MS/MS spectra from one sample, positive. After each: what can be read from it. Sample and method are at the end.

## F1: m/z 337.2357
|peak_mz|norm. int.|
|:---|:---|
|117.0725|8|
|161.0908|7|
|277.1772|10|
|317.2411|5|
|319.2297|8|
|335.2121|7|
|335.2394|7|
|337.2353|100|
Tentative composition C18H34NaO4+. A better scan would help confirm this. Observed at 5.3 min.

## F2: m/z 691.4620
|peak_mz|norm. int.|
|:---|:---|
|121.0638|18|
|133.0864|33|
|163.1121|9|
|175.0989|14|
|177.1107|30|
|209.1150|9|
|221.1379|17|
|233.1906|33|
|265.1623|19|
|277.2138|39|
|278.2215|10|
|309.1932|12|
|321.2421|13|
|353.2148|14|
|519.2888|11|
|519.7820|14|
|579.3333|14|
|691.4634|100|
Ion formula C36H67O12+; adduct and structure open. Observed at 5.4 min.

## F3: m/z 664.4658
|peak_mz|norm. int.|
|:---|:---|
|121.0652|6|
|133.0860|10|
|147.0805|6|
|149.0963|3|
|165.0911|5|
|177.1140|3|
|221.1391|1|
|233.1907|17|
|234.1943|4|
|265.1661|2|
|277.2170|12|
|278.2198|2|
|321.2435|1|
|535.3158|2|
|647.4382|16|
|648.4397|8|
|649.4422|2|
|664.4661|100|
Precursor loses NH3 to 647.4382. [M+NH4]+ of C34H62O11; best candidate, uncertain: Oxtoxynol-10, CC(C)(C)CC(C)(C)c1ccc(OCCOCCOCCOCCOCCOCCOCCOCCOCCOCCO)cc1. Class: Benzene and substituted derivatives. Observed at 5.4 min.
Candidates for C34H62O11 [M+NH4]+, with the chance of each: Oxtoxynol-10, CC(C)(C)CC(C)(C)c1ccc(OCCOCCOCCOCCOCCOCCOCCOCCOCCOCCO)cc1 59%; CCCCCCCCc1ccc(OCCOCCOCCOCCOCCOCCOCCOCCOCCOCCO)cc1 10%; CCCCCC(C)(C)c1ccc(OCCOCCOCCOCCOCCOCCOCCOCCOCCOCCO)cc1 4%; not listed 27%

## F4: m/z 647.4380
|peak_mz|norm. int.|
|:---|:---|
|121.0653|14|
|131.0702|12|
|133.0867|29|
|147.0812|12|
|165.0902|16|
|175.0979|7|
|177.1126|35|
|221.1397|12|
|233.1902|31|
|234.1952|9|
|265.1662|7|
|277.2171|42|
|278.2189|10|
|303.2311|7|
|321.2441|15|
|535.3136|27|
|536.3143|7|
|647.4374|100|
Tentatively Oxtoxynol-10, CC(C)(C)CC(C)(C)c1ccc(OCCOCCOCCOCCOCCOCCOCCOCCOCCOCCO)cc1 or a related isomer (C34H62O11, [M+H]+). Observed at 5.4 min.
Candidates for C34H62O11 [M+H]+, with the chance of each: Oxtoxynol-10, CC(C)(C)CC(C)(C)c1ccc(OCCOCCOCCOCCOCCOCCOCCOCCOCCOCCO)cc1 36%; CCCCCC(C)(C)c1ccc(OCCOCCOCCOCCOCCOCCOCCOCCOCCOCCO)cc1 6%; CCCCCCCCc1ccc(OCCOCCOCCOCCOCCOCCOCCOCCOCCOCCO)cc1 3%; not listed 55%

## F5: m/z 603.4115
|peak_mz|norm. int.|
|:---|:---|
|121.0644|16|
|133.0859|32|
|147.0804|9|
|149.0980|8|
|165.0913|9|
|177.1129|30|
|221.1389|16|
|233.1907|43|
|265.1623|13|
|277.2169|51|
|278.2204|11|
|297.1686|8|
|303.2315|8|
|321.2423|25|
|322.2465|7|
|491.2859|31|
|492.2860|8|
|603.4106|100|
No confident formula. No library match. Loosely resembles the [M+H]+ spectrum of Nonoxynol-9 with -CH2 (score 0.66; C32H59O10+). Observed at 5.4 min.

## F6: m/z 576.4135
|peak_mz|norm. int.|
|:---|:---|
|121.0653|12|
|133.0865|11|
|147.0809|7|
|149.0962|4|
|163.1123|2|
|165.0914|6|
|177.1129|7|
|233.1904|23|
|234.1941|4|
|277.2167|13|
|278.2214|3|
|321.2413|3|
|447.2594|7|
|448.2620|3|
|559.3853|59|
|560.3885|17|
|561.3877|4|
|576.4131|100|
Precursor loses NH3 to 559.3853. Likely Anapoe-X-114, CC(C)(C)CC(C)(C)c1ccc(OCCOCCOCCOCCOCCOCCOCCOCCO)cc1 (C30H54O9, [M+NH4]+). Class: Benzene and substituted derivatives. Observed at 5.5 min.
Candidates for C30H54O9 [M+NH4]+, with the chance of each: Anapoe-X-114, CC(C)(C)CC(C)(C)c1ccc(OCCOCCOCCOCCOCCOCCOCCOCCO)cc1 74%; CCCCCCCCc1ccc(OCCOCCOCCOCCOCCOCCOCCOCCO)cc1 4%; not listed 22%

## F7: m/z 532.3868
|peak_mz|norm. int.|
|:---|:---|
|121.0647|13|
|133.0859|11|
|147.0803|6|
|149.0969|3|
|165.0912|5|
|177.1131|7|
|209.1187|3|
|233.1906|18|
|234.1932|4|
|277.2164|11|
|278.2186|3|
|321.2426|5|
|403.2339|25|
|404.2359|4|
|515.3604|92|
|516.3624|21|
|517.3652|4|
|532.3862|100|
Precursor loses NH3 to 515.3604. Likely CC(C)(C)CC(C)(C)c1ccc(OCCOCCOCCOCCOCCOCCOCCO)cc1 (C28H50O8, [M+NH4]+). Class: Benzene and substituted derivatives. Observed at 5.5 min.
Candidates for C28H50O8 [M+NH4]+, with the chance of each: CC(C)(C)CC(C)(C)c1ccc(OCCOCCOCCOCCOCCOCCOCCO)cc1 76%; CCCCCC(C)(C)c1ccc(OCCOCCOCCOCCOCCOCCOCCO)cc1 4%; not listed 20%

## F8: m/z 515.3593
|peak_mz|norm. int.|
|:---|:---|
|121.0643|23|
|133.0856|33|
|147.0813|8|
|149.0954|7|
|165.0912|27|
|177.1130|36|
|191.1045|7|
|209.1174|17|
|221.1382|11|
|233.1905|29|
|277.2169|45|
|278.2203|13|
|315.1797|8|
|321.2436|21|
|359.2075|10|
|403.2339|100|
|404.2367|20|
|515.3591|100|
[M+H]+ of C28H50O8; best candidate, uncertain: CC(C)(C)CC(C)(C)c1ccc(OCCOCCOCCOCCOCCOCCOCCO)cc1. Class: Benzene and substituted derivatives. Observed at 5.5 min.
Candidates for C28H50O8 [M+H]+, with the chance of each: CC(C)(C)CC(C)(C)c1ccc(OCCOCCOCCOCCOCCOCCOCCO)cc1 63%; not listed 37%

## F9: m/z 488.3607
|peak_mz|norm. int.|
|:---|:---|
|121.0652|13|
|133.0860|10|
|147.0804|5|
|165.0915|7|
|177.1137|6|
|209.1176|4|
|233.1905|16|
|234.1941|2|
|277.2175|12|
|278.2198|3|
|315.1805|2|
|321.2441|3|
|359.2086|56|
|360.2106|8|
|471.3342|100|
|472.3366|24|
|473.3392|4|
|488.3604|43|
Precursor loses NH3 to 471.3342. Likely CC(C)(C)CC(C)(C)c1ccc(OCCOCCOCCOCCOCCOCCO)cc1 (C26H46O7, [M+NH4]+). Class: Benzene and substituted derivatives. Observed at 5.5 min.
Candidates for C26H46O7 [M+NH4]+, with the chance of each: CC(C)(C)CC(C)(C)c1ccc(OCCOCCOCCOCCOCCOCCO)cc1 77%; not listed 23%

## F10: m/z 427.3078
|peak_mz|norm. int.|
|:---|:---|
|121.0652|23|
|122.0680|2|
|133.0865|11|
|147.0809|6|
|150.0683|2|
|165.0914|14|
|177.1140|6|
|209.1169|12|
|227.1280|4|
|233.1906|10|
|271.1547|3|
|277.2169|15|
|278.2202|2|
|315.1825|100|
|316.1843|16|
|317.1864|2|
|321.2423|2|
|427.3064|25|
Ion formula C24H43O6+; adduct and structure open. Observed at 5.5 min.

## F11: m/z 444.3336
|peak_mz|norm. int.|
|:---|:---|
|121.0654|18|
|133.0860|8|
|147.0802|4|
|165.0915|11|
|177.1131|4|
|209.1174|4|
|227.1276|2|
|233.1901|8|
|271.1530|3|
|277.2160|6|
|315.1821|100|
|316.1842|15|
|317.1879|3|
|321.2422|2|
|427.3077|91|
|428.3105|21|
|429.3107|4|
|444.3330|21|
Precursor loses NH3 to 427.3077. Ion formula C24H46NO6+; adduct and structure open. Observed at 5.5 min.

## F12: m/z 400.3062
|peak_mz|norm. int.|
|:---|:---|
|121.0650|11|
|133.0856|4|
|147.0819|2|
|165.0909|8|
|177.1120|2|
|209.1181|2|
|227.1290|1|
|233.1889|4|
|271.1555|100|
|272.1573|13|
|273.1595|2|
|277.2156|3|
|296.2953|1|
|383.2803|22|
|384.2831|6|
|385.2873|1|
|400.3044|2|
Precursor loses NH3 to 383.2803. [M+NH4]+ of C22H38O5; best candidate, uncertain: Triton X-45(n=4), CC(C)(C)CC(C)(C)c1ccc(OCCOCCOCCOCCO)cc1. Class: Benzene and substituted derivatives. Observed at 5.5 min.
Candidates for C22H38O5 [M+NH4]+, with the chance of each: Triton X-45(n=4), CC(C)(C)CC(C)(C)c1ccc(OCCOCCOCCOCCO)cc1 68%; CCCCCC(C)(C)c1ccc(OCCOCCOCCOCCO)cc1 3%; not listed 29%

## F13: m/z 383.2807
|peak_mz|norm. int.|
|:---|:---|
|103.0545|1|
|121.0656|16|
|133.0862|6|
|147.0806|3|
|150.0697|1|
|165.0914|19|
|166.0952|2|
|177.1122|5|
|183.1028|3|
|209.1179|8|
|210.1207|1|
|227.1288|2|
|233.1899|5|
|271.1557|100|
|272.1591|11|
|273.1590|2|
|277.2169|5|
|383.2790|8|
Ion formula C22H39O5+; adduct and structure open. Observed at 5.6 min.

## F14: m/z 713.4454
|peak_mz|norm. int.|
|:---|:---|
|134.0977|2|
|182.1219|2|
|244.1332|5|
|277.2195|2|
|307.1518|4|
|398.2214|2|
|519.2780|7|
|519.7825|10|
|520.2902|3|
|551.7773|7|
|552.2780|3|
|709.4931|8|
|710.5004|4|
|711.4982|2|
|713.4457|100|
Tentative composition C36H66NaO12+. This ion alone may not settle the call. Observed at 5.6 min.

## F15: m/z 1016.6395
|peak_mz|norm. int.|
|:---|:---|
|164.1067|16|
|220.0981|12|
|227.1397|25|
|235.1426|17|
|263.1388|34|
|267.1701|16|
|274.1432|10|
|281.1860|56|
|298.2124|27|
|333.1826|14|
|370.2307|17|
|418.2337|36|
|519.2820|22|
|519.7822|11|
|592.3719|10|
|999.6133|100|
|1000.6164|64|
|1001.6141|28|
Precursor loses NH3 to 999.6133. Tentatively Lyngbyastatin 1, CCC(C)C1OC(=O)C(C)C(CC)NC(=O)C(C)N(C)C(=O)C(C)(C)C(=O)C(C)NC(=O)C(Cc2ccc(OC)cc2)N(C)C(=O)C(C(C)C)N(C)C(=O)CNC(=O)C(CC(C)C)N(C)C(=O)CNC1=O or a related isomer (C51H82N8O12, [M+NH4]+). Class: Peptidomimetics. Observed at 5.7 min.
Candidates for C51H82N8O12 [M+NH4]+, with the chance of each: Lyngbyastatin 1, CCC(C)C1OC(=O)C(C)C(CC)NC(=O)C(C)N(C)C(=O)C(C)(C)C(=O)C(C)NC(=O)C(Cc2ccc(OC)cc2)N(C)C(=O)C(C(C)C)N(C)C(=O)CNC(=O)C(CC(C)C)N(C)C(=O)CNC1=O 11%; not listed 89%

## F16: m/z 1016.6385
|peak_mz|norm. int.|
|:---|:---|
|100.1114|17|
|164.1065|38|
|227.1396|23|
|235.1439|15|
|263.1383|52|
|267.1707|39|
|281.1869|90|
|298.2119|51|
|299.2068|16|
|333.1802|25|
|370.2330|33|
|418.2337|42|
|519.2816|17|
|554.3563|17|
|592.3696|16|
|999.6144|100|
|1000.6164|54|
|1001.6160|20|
Precursor loses NH3 to 999.6144. Tentatively Lyngbyastatin 1, CCC(C)C1OC(=O)C(C)C(CC)NC(=O)C(C)N(C)C(=O)C(C)(C)C(=O)C(C)NC(=O)C(Cc2ccc(OC)cc2)N(C)C(=O)C(C(C)C)N(C)C(=O)CNC(=O)C(CC(C)C)N(C)C(=O)CNC1=O or a related isomer (C51H82N8O12, [M+NH4]+). Class: Peptidomimetics. Observed at 5.7 min.
Candidates for C51H82N8O12 [M+NH4]+, with the chance of each: Lyngbyastatin 1, CCC(C)C1OC(=O)C(C)C(CC)NC(=O)C(C)N(C)C(=O)C(C)(C)C(=O)C(C)NC(=O)C(Cc2ccc(OC)cc2)N(C)C(=O)C(C(C)C)N(C)C(=O)CNC(=O)C(CC(C)C)N(C)C(=O)CNC1=O 11%; not listed 89%

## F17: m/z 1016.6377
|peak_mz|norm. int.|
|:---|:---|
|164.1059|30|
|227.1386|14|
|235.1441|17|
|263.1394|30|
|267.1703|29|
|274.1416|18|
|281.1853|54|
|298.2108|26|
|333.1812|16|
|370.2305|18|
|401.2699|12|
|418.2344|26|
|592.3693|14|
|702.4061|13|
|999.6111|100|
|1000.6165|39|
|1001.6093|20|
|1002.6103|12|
Precursor loses NH3 to 999.6111. Tentatively Lyngbyastatin 1, CCC(C)C1OC(=O)C(C)C(CC)NC(=O)C(C)N(C)C(=O)C(C)(C)C(=O)C(C)NC(=O)C(Cc2ccc(OC)cc2)N(C)C(=O)C(C(C)C)N(C)C(=O)CNC(=O)C(CC(C)C)N(C)C(=O)CNC1=O or a related isomer (C51H82N8O12, [M+NH4]+). Class: Peptidomimetics. Observed at 5.8 min.
Candidates for C51H82N8O12 [M+NH4]+, with the chance of each: Lyngbyastatin 1, CCC(C)C1OC(=O)C(C)C(CC)NC(=O)C(C)N(C)C(=O)C(C)(C)C(=O)C(C)NC(=O)C(Cc2ccc(OC)cc2)N(C)C(=O)C(C(C)C)N(C)C(=O)CNC(=O)C(CC(C)C)N(C)C(=O)CNC1=O 11%; not listed 89%

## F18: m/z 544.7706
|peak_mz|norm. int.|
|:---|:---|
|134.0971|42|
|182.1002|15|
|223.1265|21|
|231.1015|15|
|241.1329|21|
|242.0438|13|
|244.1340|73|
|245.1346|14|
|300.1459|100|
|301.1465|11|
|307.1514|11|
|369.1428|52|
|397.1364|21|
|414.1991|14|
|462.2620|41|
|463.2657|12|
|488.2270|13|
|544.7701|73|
Fragments with one fitting formula: 134.0971 C9H12N+. No confident formula. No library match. Observed at 5.9 min.

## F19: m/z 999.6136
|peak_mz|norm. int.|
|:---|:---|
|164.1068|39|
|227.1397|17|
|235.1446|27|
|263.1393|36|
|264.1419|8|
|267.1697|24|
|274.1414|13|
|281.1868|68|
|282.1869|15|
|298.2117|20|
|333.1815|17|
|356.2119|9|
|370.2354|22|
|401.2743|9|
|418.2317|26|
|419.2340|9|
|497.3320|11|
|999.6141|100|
Tentatively Lyngbyastatin 1, CCC(C)C1OC(=O)C(C)C(CC)NC(=O)C(C)N(C)C(=O)C(C)(C)C(=O)C(C)NC(=O)C(Cc2ccc(OC)cc2)N(C)C(=O)C(C(C)C)N(C)C(=O)CNC(=O)C(CC(C)C)N(C)C(=O)CNC1=O or a related isomer (C51H82N8O12, [M+H]+). Class: Peptidomimetics. Observed at 5.9 min.
Candidates for C51H82N8O12 [M+H]+, with the chance of each: Lyngbyastatin 1, CCC(C)C1OC(=O)C(C)C(CC)NC(=O)C(C)N(C)C(=O)C(C)(C)C(=O)C(C)NC(=O)C(Cc2ccc(OC)cc2)N(C)C(=O)C(C(C)C)N(C)C(=O)CNC(=O)C(CC(C)C)N(C)C(=O)CNC1=O 10%; not listed 90%

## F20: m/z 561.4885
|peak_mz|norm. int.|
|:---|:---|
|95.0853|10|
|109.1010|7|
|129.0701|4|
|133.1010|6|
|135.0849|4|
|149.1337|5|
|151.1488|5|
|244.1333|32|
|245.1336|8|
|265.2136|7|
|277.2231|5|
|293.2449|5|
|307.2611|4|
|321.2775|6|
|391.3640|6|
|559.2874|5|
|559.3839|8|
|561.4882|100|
Tentative composition C36H65O4+. A better scan would help confirm this. Observed at 5.9 min.

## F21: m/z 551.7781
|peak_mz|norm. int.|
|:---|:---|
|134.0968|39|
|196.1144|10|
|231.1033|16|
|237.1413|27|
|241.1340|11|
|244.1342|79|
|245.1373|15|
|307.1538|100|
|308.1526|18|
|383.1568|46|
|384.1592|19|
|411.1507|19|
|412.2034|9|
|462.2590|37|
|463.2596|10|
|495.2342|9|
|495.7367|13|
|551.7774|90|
Fragments with one fitting formula: 134.0968 C9H12N+. No confident formula. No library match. Observed at 6.0 min.

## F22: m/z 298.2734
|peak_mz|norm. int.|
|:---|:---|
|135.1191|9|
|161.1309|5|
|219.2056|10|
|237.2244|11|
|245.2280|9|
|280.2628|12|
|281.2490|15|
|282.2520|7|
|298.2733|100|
Precursor loses H2O to 280.2628. Ion formula C18H36NO2+; adduct and structure open. A better scan would help confirm this. Observed at 6.0 min.

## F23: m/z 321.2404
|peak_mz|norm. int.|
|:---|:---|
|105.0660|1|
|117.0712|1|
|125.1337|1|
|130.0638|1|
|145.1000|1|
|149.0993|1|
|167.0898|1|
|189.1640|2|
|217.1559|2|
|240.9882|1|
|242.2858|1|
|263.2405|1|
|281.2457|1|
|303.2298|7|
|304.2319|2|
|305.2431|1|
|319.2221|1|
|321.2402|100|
Precursor loses H2O to 303.2298. C18H34NaO3+; most likely C18H34O3 as [M+Na]+. No structure assigned. Observed at 6.0 min.

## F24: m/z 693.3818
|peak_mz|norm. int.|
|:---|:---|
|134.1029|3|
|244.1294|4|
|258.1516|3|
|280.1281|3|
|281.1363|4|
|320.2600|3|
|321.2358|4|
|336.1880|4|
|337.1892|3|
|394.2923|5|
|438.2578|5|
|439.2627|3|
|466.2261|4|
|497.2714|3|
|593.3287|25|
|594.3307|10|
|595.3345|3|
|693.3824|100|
Tentative composition C35H58NaO12+. Observed at 6.1 min.

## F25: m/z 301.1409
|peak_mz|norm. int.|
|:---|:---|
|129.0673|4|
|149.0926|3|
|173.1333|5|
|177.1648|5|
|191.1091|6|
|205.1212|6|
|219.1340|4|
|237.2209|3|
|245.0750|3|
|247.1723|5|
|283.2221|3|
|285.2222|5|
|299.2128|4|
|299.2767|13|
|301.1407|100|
Tentative composition C16H22NaO4+. Observed at 6.1 min.

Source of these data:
Source: Cyanobacteria
Acquired on: maXis
Study design: A library of fractions from cyanobacterial collections was profiled by LC-MS/MS for natural product discovery on plates 32, 33 and 34. Runs are fractions of different collections plus solvent blanks; no experimental groups are compared.
Study: Cyanobacteria Plate 32 33 34
Repository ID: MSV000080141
